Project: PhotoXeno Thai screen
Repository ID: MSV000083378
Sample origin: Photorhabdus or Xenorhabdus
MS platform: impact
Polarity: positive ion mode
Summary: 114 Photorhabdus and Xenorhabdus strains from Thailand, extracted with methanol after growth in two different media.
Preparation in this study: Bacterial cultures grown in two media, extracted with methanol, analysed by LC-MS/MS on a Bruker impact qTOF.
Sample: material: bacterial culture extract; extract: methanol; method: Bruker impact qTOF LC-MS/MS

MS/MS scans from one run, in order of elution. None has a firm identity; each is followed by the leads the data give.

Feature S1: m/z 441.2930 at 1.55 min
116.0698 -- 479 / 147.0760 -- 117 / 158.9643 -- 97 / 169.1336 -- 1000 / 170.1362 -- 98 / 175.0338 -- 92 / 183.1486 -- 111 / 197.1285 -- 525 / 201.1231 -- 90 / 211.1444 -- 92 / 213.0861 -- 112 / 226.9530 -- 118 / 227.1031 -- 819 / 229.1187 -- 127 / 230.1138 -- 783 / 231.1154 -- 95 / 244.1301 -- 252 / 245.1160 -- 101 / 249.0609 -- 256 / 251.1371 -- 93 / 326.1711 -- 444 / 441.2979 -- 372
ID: Fragments with one fitting formula: 116.0698 C5H10NO2+. Formula candidates: C23H41N2O6+, score 0.17.

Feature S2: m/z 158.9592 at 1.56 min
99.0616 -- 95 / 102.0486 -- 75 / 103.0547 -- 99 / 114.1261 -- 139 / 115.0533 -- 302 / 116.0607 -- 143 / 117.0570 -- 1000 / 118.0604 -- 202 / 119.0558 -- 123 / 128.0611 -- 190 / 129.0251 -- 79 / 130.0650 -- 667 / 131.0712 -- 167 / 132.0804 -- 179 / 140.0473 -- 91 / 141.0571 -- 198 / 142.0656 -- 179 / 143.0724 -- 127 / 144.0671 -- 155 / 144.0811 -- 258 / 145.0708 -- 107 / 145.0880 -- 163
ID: No confident match or formula.

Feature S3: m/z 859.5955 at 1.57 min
158.9636 -- 96 / 175.0345 -- 96 (C8H8NaO3+) / 204.0550 -- 25 / 226.9518 -- 298 / 227.9537 -- 28 / 249.0611 -- 403 (C9H13O8+) / 250.1149 -- 56 / 285.0999 -- 27 / 311.0125 -- 50 (C14H8NaO7+) / 315.1586 -- 30 / 362.9246 -- 116 / 385.0345 -- 229 / 386.0390 -- 68 / 430.9158 -- 74 / 441.2966 -- 1000 / 442.2999 -- 347 / 443.2980 -- 51 / 488.2108 -- 34 / 519.0529 -- 27 / 566.8866 -- 27 / 592.2722 -- 25 / 729.1611 -- 25
ID: Composition C52H84NaO8+; not identified further. This scan alone may not settle the call. (p = 0.91).
Possible structures for C26H42O4 [2M+Na]+ (probability): Diisononyl phthalate, CC(C)CCCCCCOC(=O)c1ccccc1C(=O)OCCCCCCC(C)C, p=0.29; Dinonyl phthalate, CCCCCCCCCOC(=O)c1ccccc1C(=O)OCCCCCCCCC, p=0.05; bis(2-ethylheptyl) benzene-1,2-dicarboxylate, CCCCCC(CC)COC(=O)c1ccccc1C(=O)OCC(CC)CCCCC, p=0.04; bis(2,6-dimethylheptyl) benzene-1,2-dicarboxylate, CC(C)CCCC(C)COC(=O)c1ccccc1C(=O)OCC(C)CCCC(C)C, p=0.04; Di(2,6-dimethyl-4-heptyl) phthalate, CC(C)CC(CC(C)C)OC(=O)c1ccccc1C(=O)OC(CC(C)C)CC(C)C, p=0.03; other, p=0.55

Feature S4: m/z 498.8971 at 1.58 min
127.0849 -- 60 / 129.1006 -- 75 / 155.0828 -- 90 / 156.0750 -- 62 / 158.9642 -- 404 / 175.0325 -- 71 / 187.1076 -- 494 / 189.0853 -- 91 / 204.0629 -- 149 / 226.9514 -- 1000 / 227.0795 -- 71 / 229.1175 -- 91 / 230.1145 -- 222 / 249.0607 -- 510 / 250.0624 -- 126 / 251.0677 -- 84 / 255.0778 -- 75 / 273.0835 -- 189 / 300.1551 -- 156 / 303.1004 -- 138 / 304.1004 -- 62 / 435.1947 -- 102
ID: Likely inorganic or metal-containing ion. This scan alone may not settle the call. (p = 0.73)

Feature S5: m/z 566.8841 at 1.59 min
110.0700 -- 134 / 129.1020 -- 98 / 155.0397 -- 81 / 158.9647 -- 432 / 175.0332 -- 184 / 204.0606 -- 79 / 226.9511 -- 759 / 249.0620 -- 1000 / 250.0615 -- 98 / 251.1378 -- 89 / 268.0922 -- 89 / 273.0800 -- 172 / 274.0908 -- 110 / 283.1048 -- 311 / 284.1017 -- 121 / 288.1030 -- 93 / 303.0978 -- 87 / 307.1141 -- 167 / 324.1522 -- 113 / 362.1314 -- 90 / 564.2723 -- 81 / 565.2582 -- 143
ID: Likely inorganic or metal-containing ion. This scan alone may not settle the call. (p = 0.60)

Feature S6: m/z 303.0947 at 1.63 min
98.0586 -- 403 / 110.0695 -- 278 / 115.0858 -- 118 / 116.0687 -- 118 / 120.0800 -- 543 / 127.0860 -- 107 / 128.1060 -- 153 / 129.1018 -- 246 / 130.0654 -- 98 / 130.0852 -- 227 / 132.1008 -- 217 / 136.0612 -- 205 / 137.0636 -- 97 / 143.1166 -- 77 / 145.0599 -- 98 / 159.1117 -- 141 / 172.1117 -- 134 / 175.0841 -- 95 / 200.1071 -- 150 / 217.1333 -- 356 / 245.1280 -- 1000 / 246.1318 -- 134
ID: Fragments with one fitting formula: 116.0687 C5H10NO2+, 115.0858 C5H11N2O+.

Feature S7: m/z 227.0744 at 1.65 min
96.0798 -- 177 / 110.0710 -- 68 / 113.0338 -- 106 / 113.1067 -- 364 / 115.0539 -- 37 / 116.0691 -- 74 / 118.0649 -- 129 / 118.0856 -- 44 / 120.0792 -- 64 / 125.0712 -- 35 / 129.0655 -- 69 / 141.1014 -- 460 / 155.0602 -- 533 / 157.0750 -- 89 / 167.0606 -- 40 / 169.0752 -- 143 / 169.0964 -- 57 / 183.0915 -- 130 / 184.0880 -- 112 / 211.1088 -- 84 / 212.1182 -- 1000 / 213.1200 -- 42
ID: Fragments with one fitting formula: 116.0691 C5H10NO2+.

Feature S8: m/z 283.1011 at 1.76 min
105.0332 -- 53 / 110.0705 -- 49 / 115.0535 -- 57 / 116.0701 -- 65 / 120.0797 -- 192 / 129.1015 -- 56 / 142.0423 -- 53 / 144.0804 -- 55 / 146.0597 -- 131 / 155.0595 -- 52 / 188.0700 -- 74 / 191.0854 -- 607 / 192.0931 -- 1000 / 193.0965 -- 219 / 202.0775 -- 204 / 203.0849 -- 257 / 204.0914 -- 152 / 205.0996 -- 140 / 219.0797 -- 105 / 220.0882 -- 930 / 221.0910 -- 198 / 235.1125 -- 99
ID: Composition C14H16N2NaO3+; not identified further. Another ion of the same compound would help confirm this. Much of the strong signal is not assigned to this ion.

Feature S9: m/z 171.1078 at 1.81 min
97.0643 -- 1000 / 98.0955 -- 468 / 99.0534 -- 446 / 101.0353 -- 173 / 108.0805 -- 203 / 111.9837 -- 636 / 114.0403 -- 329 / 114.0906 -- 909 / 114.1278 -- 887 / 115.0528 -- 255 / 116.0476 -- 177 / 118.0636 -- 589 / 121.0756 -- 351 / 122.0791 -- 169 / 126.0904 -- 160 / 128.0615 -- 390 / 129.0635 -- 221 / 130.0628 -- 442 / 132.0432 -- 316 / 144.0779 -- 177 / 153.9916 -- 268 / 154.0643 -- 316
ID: Fragments with one fitting formula: 98.0955 C6H12N+.

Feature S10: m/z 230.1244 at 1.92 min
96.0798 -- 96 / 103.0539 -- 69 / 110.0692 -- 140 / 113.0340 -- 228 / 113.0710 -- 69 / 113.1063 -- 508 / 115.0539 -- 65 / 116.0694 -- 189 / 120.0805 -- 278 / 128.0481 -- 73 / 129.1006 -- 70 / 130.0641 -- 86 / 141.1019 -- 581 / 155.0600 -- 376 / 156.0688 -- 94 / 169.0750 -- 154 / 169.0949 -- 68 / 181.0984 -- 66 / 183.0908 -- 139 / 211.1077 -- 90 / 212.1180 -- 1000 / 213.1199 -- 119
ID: Fragments with one fitting formula: 113.1063 C6H13N2+, 113.0710 C5H9N2O+.

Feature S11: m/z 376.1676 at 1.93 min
95.0595 -- 119 (C5H7N2+) / 102.0538 -- 1000 (C4H8NO2+) / 110.0699 -- 74 (C5H8N3+) / 116.0700 -- 309 (C5H10NO2+) / 120.0799 -- 104 / 129.1017 -- 117 (C6H13N2O+) / 130.0492 -- 149 (C5H8NO3+) / 132.1016 -- 269 (C6H14NO2+) / 136.0743 -- 202 (C8H10NO+) / 154.0503 -- 99 (C7H8NO3+) / 171.0763 -- 89 (C7H11N2O3+) / 182.0444 -- 219 (C8H8NO4+) / 197.1273 -- 229 (C10H17N2O2+) / 199.0719 -- 121 / 201.1225 -- 123 (C9H17N2O3+) / 217.0815 -- 657 (C8H13N2O5+) / 217.1341 -- 74 (C13H17N2O+) / 233.1284 -- 216 (C13H17N2O2+) / 243.1339 -- 104 (C11H19N2O4+) / 244.1649 -- 110 (C11H22N3O3+) / 245.0762 -- 272 (C9H13N2O6+) / 279.1334 -- 81 (C14H19N2O4+ (CH7NO4 lost))
ID: Ion C15H26N3O8+, likely [M+H]+ of C15H25N3O8; structure open. Class: Polypeptides. (p = 0.93).
Possible structures for C15H25N3O8 [M+H]+ (probability): Asp-Glu-Ile, CCC(C)C(NC(=O)C(CCC(=O)O)NC(=O)C(N)CC(=O)O)C(=O)O, p=0.07; Asp-Glu-Leu, CC(C)CC(NC(=O)C(CCC(=O)O)NC(=O)C(N)CC(=O)O)C(=O)O, p=0.06; other, p=0.87

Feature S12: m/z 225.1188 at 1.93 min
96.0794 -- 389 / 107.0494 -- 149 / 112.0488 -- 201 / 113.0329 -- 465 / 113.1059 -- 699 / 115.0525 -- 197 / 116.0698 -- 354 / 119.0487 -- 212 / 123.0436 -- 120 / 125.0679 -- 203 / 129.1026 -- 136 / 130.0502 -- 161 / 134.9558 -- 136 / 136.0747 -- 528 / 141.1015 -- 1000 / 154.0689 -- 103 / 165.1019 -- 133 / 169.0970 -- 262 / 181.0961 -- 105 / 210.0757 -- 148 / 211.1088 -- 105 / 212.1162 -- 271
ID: Fragments with one fitting formula: 116.0698 C5H10NO2+, 113.1059 C6H13N2+.

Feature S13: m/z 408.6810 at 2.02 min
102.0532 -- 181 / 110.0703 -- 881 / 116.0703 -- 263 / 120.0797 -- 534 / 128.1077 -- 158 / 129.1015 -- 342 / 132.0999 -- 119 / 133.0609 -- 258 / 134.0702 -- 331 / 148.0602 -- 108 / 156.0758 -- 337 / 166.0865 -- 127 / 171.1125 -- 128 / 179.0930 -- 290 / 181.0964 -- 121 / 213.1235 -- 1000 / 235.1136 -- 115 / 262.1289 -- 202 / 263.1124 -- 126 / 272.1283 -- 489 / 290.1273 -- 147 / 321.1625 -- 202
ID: Fragments with one fitting formula: 116.0703 C5H10NO2+, 102.0532 C4H8NO2+.

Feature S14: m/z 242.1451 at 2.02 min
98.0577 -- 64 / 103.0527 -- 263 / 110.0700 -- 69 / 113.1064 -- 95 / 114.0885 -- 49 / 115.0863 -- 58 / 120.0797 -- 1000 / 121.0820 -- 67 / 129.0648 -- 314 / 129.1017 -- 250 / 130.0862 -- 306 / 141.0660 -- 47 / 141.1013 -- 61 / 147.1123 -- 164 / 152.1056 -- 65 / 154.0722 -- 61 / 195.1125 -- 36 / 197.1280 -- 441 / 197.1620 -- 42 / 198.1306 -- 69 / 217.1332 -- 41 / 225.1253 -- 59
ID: Fragments with one fitting formula: 115.0863 C5H11N2O+, 113.1064 C6H13N2+.

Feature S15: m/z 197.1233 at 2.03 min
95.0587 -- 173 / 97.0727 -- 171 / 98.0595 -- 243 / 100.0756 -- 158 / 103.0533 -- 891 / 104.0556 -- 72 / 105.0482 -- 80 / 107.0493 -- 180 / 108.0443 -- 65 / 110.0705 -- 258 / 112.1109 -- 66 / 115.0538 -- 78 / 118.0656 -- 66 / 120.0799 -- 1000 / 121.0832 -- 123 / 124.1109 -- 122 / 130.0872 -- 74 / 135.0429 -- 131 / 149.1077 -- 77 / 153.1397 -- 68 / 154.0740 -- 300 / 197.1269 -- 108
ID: Fragments with one fitting formula: 112.1109 C7H14N+.

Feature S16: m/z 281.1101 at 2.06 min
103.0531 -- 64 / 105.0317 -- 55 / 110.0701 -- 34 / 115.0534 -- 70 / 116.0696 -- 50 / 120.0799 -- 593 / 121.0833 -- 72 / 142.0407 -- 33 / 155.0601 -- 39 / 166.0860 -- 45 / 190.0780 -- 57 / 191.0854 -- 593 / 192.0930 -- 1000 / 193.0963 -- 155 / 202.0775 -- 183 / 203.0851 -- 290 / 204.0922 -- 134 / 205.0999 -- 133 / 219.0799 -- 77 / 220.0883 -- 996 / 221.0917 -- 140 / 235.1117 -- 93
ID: Composition C13H17N2O5+; not identified further. This scan alone may not settle the call. Much of the strong signal is not assigned to this ion.

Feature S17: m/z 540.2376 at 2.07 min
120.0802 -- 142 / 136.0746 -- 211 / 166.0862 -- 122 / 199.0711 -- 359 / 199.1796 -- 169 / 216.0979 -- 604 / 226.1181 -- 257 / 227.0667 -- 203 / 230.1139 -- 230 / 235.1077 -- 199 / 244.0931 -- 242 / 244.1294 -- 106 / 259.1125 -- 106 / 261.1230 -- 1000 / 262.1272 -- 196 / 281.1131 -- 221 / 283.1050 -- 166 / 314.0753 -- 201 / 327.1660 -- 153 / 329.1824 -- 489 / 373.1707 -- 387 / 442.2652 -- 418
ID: Neutral losses: H3PO4 to 442.2652.

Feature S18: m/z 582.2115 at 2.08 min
130.0478 -- 58 / 141.0652 -- 107 / 156.0764 -- 74 / 167.0817 -- 906 / 168.0842 -- 66 / 195.0760 -- 785 / 196.0801 -- 106 / 199.1075 -- 159 / 210.1234 -- 196 / 227.1039 -- 241 / 229.1184 -- 107 / 238.1188 -- 100 / 296.1252 -- 75 / 303.0988 -- 316 / 324.1194 -- 223 / 344.1813 -- 386 / 345.1835 -- 71 / 367.1609 -- 149 / 441.1979 -- 127 / 466.2286 -- 81 / 484.2406 -- 1000 (C21H34N5O8+ (H3PO4 lost)) / 485.2431 -- 239
ID: Ion C21H37N5O12P+, likely [M+H]+ of C21H36N5O12P; structure open. (p = 0.90)

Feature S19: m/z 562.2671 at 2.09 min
102.0538 -- 411 (C4H8NO2+) / 116.0692 -- 246 (C5H10NO2+) / 130.0501 -- 211 (C5H8NO3+) / 173.1268 -- 211 (C8H17N2O2+) / 187.1074 -- 206 (C8H15N2O3+) / 199.0720 -- 261 / 201.1237 -- 326 (C9H17N2O3+) / 215.1030 -- 495 / 217.0830 -- 501 / 219.1349 -- 299 / 220.0881 -- 346 / 244.1285 -- 906 (C10H18N3O4+) / 245.0767 -- 828 / 281.1144 -- 515 / 283.1040 -- 1000 / 284.1063 -- 256 / 298.1171 -- 336 (C16H16N3O3+) / 303.0983 -- 654 / 316.1495 -- 433 (C13H22N3O6+) / 344.1451 -- 647 (C14H22N3O7+) / 358.1616 -- 271 / 562.2731 -- 686 (precursor)
ID: Best ion formula, uncertain: C23H40N5O11+. This spectrum alone may not be enough to confirm it. (p = 0.54)

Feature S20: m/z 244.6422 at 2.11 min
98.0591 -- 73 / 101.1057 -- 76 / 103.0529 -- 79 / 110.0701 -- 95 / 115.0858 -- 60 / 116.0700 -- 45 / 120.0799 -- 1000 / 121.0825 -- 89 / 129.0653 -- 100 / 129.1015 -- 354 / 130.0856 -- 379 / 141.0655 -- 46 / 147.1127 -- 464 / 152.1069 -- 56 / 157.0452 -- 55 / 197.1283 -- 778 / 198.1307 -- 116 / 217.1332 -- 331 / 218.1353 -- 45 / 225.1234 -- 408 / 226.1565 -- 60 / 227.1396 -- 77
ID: Unassigned.

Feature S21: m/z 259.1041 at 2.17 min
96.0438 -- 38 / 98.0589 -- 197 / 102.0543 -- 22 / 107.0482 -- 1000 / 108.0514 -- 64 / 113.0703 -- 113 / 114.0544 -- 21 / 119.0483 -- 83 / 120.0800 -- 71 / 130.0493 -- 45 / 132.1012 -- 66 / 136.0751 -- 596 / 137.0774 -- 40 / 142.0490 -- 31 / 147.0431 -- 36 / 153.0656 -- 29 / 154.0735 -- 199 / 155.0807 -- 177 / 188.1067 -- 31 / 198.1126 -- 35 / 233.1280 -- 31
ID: Formula candidates: C14H15N2O3+, score 0.16.

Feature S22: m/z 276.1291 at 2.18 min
103.0533 -- 93 (C8H7+) / 120.0800 -- 1000 / 121.0831 -- 79 / 186.0911 -- 56 (C12H12NO+ (C2H6N2O2 lost)) / 190.0767 -- 21 / 191.0855 -- 133 / 192.0930 -- 209 / 202.0776 -- 39 / 203.0849 -- 52 / 204.0930 -- 28 / 205.1009 -- 26 / 220.0880 -- 219 / 231.1128 -- 106 (C13H15N2O2+ (CH3NO lost)) / 259.1086 -- 23
ID: Best ion formula, uncertain: C14H18N3O3+. This scan alone may not settle the call. (p = 0.64).
Possible structures for C14H17N3O3 [M+H]+ (probability): Cyclo(S-Phe-S-Gln), NC(=O)CCC1NC(=O)C(Cc2ccccc2)NC1=O, p=0.39; other, p=0.61
